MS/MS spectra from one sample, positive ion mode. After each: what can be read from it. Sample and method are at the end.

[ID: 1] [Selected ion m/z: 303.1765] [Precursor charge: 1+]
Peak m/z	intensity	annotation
113.059	263	C6H9O2+
163.072	999	C6H7N6+
177.088	117
179.033	94
195.098	344
207.098	87	C8H11N6O+
209.114	72	C8H13N6O+
239.124	420	C9H15N6O2+
271.151	68	C10H19N6O3+
285.075	127
Interpretation: Ion formula probably C11H23N6O4+. tR 3.0 min.

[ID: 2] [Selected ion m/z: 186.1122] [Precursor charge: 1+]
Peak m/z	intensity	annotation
57.070	999	C4H9+
67.054	144	C5H7+
81.070	460	C6H9+
85.028	473	C4H5O2+
93.070	166	C7H9+
102.055	836	C4H8NO2+
102.091	908	C5H12NO+
121.101	528
123.117	150
167.106	297
Interpretation: Ion C9H16NO3+, likely [M+H]+ of C9H15NO3; structure open. tR 3.0 min.
Structure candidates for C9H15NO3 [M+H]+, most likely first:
  CC(=O)CC(=O)NC(=O)CC(C)C (in silico) (0.07)
  2-methyl-N-(3-oxobutanoyl)butanamide, CCC(C)C(=O)NC(=O)CC(C)=O (0.06)
  N-(3-oxobutanoyl)pentanamide, CCCCC(=O)NC(=O)CC(C)=O (0.04)
  none of these (0.83)

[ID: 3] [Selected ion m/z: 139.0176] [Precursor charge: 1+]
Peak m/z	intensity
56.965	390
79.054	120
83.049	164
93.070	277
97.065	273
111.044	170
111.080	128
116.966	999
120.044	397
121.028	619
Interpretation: No annotation. tR 3.0 min.

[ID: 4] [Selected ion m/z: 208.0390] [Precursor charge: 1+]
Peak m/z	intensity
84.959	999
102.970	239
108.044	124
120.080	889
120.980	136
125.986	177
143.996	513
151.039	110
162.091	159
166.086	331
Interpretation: Unknown. tR 3.0 min.

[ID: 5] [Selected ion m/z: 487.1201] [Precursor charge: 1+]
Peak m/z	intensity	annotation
110.071	31
151.073	21	C7H12NaO2+
156.076	114
163.072	52	C8H12NaO2+
281.078	130	C15H14NaO4+
285.075	22	C16H13O5+
325.067	279	C16H14NaO6+
326.072	28
443.129	29	C21H24NaO9+
487.120	999	C22H24NaO11+ (precursor)
Interpretation: Ion formula probably C22H24NaO11+. tR 3.0 min.

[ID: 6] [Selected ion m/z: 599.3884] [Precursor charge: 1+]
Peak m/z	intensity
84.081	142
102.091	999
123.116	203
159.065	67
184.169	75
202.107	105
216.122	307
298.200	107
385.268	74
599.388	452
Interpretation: Formula candidates: C31H55N2O9+ (95% of fragment height). Under C31H55N2O9+: fragments: 385.268 C20H37N2O5+, 298.200 C16H28NO4+, 216.122 C10H18NO4+, 202.107 C9H16NO4+, 184.169 C11H22NO+, 159.065 C7H11O4+, 123.116 C9H15+, 102.091 C5H12NO+, 84.081 C5H10N+. tR 3.1 min.

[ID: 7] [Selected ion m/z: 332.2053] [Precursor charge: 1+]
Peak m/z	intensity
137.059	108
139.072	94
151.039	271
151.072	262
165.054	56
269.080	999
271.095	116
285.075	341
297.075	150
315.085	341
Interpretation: Ion formula probably C16H30NO6+. This scan alone may not settle the call. Much of the strong signal is not assigned to this ion. tR 3.1 min.

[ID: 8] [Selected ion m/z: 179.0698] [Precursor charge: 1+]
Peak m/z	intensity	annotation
95.049	29
119.049	36
120.044	902
133.064	143	C9H9O+
135.044	38
138.055	122
161.059	999	C10H9O2+
162.054	64
162.064	34
179.070	161	C10H11O3+ (precursor)
Interpretation: Ion C10H11O3+, likely [M+H]+ of C10H10O3; structure open. tR 3.1 min.

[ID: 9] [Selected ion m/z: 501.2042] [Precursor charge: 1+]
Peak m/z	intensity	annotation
72.081	26	C4H10N+
100.075	55	C5H10NO+
168.063	77	C6H11NNaO3+
210.073	27	C8H13NNaO4+
211.057	21	C8H12NaO5+
296.109	40	C12H19NNaO6+
338.120	72	C14H21NNaO7+
356.130	360	C14H23NNaO8+
357.133	36
501.204	999	C20H34N2NaO11+ (precursor)
Interpretation: Ion C20H34N2NaO11+, likely [M+Na]+ of C20H34N2O11; structure open. Class: Carboxylic acids and derivatives. tR 3.1 min.

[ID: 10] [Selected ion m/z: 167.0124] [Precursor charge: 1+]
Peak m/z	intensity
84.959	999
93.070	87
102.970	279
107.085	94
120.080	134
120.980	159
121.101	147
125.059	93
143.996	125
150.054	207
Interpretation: Reads as inorganic or metal-containing ion. This scan alone may not settle the call. tR 3.2 min.

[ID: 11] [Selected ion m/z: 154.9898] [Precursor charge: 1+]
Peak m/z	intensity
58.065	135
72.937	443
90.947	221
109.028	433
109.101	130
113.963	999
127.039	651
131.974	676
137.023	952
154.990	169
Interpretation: Reads as iron adduct ion (FeC4H7N2O+). tR 3.2 min.

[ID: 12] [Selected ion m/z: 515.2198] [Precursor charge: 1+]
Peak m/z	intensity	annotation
72.081	215	C4H10N+
100.075	58	C5H10NO+
111.044	82	C6H7O2+
168.063	164	C6H11NNaO3+
253.068	122	C10H14NaO6+
310.125	147	C13H21NNaO6+
370.146	527	C15H25NNaO8+
398.141	186	C16H25NNaO9+
455.199	150	C19H32N2NaO9+
515.220	999	C21H36N2NaO11+ (precursor)
Interpretation: Ion formula probably C21H36N2NaO11+. tR 3.2 min.

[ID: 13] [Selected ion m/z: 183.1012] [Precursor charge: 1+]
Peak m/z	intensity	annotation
113.963	394
123.044	187	C7H7O2+
125.059	183	C7H9O2+
131.974	229
139.075	226	C8H11O2+
141.054	132	C7H9O3+
159.969	148
165.090	104	C10H13O2+
167.070	121	C9H11O3+
183.101	999	C10H15O3+ (precursor)
Interpretation: Ion C10H15O3+, likely [M+H]+ of C10H14O3; structure open. tR 3.2 min.
Structure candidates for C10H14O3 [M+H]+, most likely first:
  Ramulosin, CC1CC2CCCC(O)=C2C(=O)O1 (0.10)
  none of these (0.90)

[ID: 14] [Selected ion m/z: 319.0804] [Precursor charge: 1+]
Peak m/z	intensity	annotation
127.039	143	C6H7O3+
132.080	110
144.080	165
151.039	625	C8H7O3+
159.091	446
191.070	147	C11H11O3+
193.049	104	C10H9O4+
259.059	999	C14H11O5+
301.070	337	C16H13O6+
301.153	215
Interpretation: [M+H]+ of C16H14O7, probably SEK-4b, Cc1cc(O)cc2c1C(=O)CC(O)(Cc1cc(O)cc(=O)o1)O2. tR 3.3 min.
Structure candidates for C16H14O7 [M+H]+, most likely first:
  SEK-4b, Cc1cc(O)cc2c1C(=O)CC(O)(Cc1cc(O)cc(=O)o1)O2 (0.84)
  CC1(O)CC(=O)c2c(Cc3cc(O)cc(=O)o3)cc(O)cc2O1 (0.03)
  none of these (0.13)

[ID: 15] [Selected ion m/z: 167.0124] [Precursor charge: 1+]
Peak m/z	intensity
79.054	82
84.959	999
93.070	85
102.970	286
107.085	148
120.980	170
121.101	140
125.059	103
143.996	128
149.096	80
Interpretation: Reads as inorganic or metal-containing ion. This scan alone may not settle the call. tR 3.3 min.

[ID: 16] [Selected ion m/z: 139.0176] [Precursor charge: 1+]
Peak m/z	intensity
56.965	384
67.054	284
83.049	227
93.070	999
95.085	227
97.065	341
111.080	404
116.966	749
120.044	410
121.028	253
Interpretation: No confident match or formula. tR 3.4 min.

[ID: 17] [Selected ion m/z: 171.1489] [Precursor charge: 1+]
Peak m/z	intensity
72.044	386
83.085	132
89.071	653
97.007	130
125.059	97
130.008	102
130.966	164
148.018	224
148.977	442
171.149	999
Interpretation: Ion C9H19N2O+, likely [M+H]+ of C9H18N2O; structure open. tR 3.5 min.

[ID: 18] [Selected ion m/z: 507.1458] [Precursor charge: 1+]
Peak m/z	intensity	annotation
205.068	999	C6H14NaO6+
249.106	45
267.170	52
268.173	77
295.056	48	C15H12NaO5+
295.164	48
296.168	77
325.067	100	C16H14NaO6+
343.078	54	C16H16NaO7+
507.146	554	C22H28NaO12+ (precursor)
Interpretation: Ion C22H28NaO12+, likely [M+Na]+ of C22H28O12; structure open. tR 3.5 min.

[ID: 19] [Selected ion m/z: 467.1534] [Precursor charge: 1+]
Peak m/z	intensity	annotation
69.033	27
179.033	21
229.085	53	C14H13O3+
257.080	42	C15H13O4+
259.096	75	C15H15O4+
273.075	97	C15H13O5+
285.075	999	C16H13O5+
286.078	128
303.085	475	C16H15O6+
304.089	72
Interpretation: Ion C22H27O11+, likely [M+H]+ of C22H26O11; structure open. Class: Benzene and substituted derivatives. tR 3.5 min.

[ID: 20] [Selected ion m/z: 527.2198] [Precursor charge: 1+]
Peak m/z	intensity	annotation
153.015	19	C5H6NaO4+
187.057	37	C6H12NaO5+
252.084	48	C10H15NNaO5+
301.151	38	C15H22N2NaO3+
335.157	29	C15H24N2NaO5+
363.152	147	C16H24N2NaO6+
416.151	187	C16H27NNaO10+
499.224	63	C21H36N2NaO10+
509.209	45	C22H34N2NaO10+
527.220	999	C22H36N2NaO11+ (precursor)
Interpretation: Ion formula probably C22H36N2NaO11+. tR 3.6 min.

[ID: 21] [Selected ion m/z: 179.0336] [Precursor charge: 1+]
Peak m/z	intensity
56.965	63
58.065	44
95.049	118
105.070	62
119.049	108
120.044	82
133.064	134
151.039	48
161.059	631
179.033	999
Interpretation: Ion C9H7O4+, likely [M+H]+ of C9H6O4; structure open. tR 3.7 min.

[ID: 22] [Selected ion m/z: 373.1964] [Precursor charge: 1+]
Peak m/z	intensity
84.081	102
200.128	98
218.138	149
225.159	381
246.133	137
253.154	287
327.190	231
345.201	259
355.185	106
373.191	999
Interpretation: Mass differences fit H2O to 355.185, CO to 345.201, CH2O2 to 327.190. Formula candidates: C17H29N2O7+ (94% of fragment height). The first would be C17H28N2O7 as [M+H]+. Under C17H29N2O7+: fragment formulas: 355.185 C17H27N2O6+, 345.201 C16H29N2O6+, 327.190 C16H27N2O5+, 253.154 C13H21N2O3+, 246.133 C11H20NO5+, 225.159 C12H21N2O2+, 218.138 C10H20NO4+, 200.128 C10H18NO3+, 84.081 C5H10N+. tR 3.7 min.

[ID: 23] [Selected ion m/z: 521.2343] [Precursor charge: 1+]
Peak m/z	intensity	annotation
72.081	273	C4H10N+
100.075	999	C5H10NO+
111.044	503	C6H7O2+
128.070	250	C6H10NO2+
153.054	208	C8H9O3+
205.068	91
231.086	89	C10H15O6+
316.138	93	C14H22NO7+
358.148	138	C16H24NO8+
443.201	102	C20H31N2O9+
Interpretation: Ion C22H37N2O12+, likely [M+H]+ of C22H36N2O12; structure open. Class: Carboxylic acids and derivatives. tR 3.7 min.

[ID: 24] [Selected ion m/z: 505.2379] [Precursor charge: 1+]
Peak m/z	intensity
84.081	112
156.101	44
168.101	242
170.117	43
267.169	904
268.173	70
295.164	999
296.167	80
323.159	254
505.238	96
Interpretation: Fragments with one fitting formula: 84.081 C5H10N+. Formula candidates: C23H41N2O6S2+ (98% of fragment height). tR 3.7 min.

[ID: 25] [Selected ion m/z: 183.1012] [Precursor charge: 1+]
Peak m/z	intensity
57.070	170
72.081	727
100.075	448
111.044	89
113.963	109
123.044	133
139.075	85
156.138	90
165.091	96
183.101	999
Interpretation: Ion formula C10H15O3+; adduct and structure open. tR 3.7 min.

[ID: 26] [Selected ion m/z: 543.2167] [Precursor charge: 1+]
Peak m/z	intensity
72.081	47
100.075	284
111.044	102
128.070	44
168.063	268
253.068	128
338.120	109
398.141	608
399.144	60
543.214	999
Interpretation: Fragments with one fitting formula: 128.070 C6H10NO2+, 111.044 C6H7O2+, 100.075 C5H10NO+, 72.081 C4H10N+. tR 3.8 min.

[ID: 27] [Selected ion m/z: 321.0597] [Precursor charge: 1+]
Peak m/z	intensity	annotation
203.070	79	C12H11O3+
204.078	97
229.049	79	C13H9O4+
231.065	999	C13H11O4+
232.068	77
233.080	67	C13H13O4+
275.054	70	C14H11O6+
277.070	408	C14H13O6+
303.049	248	C15H11O7+
321.059	411	C15H13O8+ (precursor)
Interpretation: [M+H]+ of C15H12O8; a weak lead is alternarian acid, COc1cc(O)c(C(=O)O)c(-c2c(C)cc(C(=O)O)oc2=O)c1 or something close to it. tR 3.8 min.
Structure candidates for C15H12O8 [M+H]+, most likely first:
  alternarian acid, COc1cc(O)c(C(=O)O)c(-c2c(C)cc(C(=O)O)oc2=O)c1 (0.10)
  Alternatain B, COc1cc(O)c(C(=O)O)c(-c2cc(=O)oc(C(=O)O)c2C)c1 (0.05)
  none of these (0.85)

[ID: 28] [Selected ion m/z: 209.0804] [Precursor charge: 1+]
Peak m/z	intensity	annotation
84.959	85
101.059	69	C5H9O2+
108.044	98
120.080	62
150.091	67
163.075	142	C10H11O2+
164.106	117
180.073	71
191.070	999	C11H11O3+
209.080	495	C11H13O4+ (precursor)
Interpretation: Ion C11H13O4+, likely [M+H]+ of C11H12O4; structure open. tR 3.8 min.

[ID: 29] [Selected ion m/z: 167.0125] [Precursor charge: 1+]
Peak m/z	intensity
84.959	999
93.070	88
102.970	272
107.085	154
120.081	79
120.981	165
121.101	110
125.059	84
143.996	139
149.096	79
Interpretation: Reads as inorganic or metal-containing ion. This scan alone may not settle the call. tR 3.9 min.

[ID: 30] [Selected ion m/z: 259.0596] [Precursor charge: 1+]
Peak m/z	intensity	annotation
109.028	21	C6H5O2+
177.054	17	C10H9O3+
203.070	22	C12H11O3+
213.090	69
215.069	18	C13H11O3+
227.070	17
231.065	54	C13H11O4+
241.049	26	C14H9O4+
241.085	64
259.059	999	C14H11O5+ (precursor)
Interpretation: Ion formula probably C14H11O5+. tR 3.9 min.

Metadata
Source: Alternaria
MS platform: Q Exactive
Preparation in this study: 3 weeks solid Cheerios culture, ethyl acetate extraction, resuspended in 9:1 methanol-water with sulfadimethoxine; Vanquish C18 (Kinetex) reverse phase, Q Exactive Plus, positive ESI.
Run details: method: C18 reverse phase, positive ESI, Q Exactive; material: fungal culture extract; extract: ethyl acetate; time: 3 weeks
Title: Chemical and Genetic Fungal Diversity
